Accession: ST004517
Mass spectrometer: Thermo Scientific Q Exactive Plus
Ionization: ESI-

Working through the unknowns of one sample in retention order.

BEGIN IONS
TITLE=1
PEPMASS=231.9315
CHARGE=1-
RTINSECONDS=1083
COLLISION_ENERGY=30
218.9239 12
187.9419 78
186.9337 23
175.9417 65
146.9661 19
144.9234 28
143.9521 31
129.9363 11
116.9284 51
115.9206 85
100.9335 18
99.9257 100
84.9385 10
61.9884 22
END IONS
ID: Likely inorganic or metal-containing ion. Confidence 0.80.

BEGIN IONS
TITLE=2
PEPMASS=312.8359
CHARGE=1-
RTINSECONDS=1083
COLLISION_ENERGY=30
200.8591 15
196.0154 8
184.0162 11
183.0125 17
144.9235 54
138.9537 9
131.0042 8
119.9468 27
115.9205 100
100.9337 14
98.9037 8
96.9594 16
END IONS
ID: Likely inorganic or metal-containing ion. Confidence 0.80.

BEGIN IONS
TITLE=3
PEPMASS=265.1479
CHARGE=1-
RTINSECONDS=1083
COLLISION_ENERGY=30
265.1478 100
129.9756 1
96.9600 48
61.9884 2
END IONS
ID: Likely Dodecyl sulfate, CCCCCCCCCCCCOS(=O)(=O)O or a close isomer (C12H26O4S, [M-H]-). Class: Organic sulfuric acids and derivatives. Confidence 0.90.
Structure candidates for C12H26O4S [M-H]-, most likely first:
  Dodecyl sulfate, CCCCCCCCCCCCOS(=O)(=O)O 0.90
  not listed 0.10
Fragment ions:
  96.9600 = HO4S-
  265.1478 = C12H25O4S- (precursor)

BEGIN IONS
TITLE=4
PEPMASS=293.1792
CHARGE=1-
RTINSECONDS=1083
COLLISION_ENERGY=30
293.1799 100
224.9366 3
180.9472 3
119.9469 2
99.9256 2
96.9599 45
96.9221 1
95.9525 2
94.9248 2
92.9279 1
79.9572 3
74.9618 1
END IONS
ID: Tentatively Myristyl sulfate, CCCCCCCCCCCCCCOS(=O)(=O)O or a related isomer (C14H30O4S, [M-H]-). A better scan would help confirm this. Confidence 0.65.
Structure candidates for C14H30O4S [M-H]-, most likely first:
  sodium-tetradecyl-sulfate, CCCCC(CC)CCC(CC(C)C)OS(=O)(=O)O 0.30
  Myristyl sulfate, CCCCCCCCCCCCCCOS(=O)(=O)O 0.14
  7-methyltridecyl hydrogen sulfate, CCCCCCC(C)CCCCCCOS(=O)(=O)O 0.07
  tetradecan-3-yl hydrogen sulfate, CCCCCCCCCCCC(CC)OS(=O)(=O)O 0.03
  not listed 0.46
Fragment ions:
  96.9599 = HO4S-
  293.1799 = C14H29O4S- (precursor)

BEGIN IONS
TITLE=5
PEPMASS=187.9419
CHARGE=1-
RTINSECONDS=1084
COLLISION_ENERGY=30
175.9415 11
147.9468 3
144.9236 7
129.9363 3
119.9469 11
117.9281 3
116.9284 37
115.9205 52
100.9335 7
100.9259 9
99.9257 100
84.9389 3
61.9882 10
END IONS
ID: Likely inorganic or metal-containing ion. Confidence 0.80.

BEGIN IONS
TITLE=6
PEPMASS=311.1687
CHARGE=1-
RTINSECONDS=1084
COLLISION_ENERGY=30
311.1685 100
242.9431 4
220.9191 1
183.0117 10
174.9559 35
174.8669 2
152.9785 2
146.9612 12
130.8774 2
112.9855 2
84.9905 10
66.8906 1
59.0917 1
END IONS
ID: Ion formula C17H27O3S-; adduct and structure open. A better scan would help confirm this. The spectrum may be mixed.

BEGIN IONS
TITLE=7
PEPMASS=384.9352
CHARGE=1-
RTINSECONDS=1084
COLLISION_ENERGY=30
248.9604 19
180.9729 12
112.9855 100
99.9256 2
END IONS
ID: Likely salt cluster ion: C6O6F9Na2-. Confidence 0.96.

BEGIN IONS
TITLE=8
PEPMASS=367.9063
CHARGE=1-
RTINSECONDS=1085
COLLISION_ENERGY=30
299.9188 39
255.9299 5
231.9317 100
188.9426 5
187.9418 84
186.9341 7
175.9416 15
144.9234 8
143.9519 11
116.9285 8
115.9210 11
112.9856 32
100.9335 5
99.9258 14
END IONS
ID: Likely inorganic or metal-containing ion. Confidence 0.80.

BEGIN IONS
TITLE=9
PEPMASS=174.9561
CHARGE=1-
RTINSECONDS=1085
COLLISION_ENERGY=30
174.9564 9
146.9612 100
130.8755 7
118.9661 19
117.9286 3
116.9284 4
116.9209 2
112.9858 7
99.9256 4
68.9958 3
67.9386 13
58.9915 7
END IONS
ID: Likely inorganic or metal-containing ion. Confidence 0.80.

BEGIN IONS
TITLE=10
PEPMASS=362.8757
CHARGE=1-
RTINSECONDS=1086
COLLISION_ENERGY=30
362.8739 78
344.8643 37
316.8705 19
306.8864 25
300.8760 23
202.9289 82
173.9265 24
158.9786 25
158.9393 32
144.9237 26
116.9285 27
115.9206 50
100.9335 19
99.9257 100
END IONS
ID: Likely inorganic or metal-containing ion. Confidence 0.80.

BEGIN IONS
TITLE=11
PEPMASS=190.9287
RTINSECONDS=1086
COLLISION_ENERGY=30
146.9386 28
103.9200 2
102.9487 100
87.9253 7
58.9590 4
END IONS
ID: Likely inorganic or metal-containing ion. Confidence 0.80.

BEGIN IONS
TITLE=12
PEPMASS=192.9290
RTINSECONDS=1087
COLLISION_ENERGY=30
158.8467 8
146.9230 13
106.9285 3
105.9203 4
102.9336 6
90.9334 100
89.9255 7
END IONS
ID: Likely inorganic or metal-containing ion. Confidence 0.80.

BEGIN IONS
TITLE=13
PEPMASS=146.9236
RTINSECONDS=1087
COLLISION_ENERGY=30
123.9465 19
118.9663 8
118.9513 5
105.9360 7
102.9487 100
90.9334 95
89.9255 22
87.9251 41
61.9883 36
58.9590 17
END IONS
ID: Likely inorganic or metal-containing ion. Confidence 0.80. The spectrum may be mixed.

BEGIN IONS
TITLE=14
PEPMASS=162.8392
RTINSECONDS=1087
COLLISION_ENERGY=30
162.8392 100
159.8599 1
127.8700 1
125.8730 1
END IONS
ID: Likely inorganic or metal-containing ion. A better scan would help confirm this. Confidence 0.78.

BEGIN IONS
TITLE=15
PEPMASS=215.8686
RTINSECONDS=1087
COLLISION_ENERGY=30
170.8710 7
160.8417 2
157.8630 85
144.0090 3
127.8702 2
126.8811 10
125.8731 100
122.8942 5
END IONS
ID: Likely inorganic or metal-containing ion. Confidence 0.80.
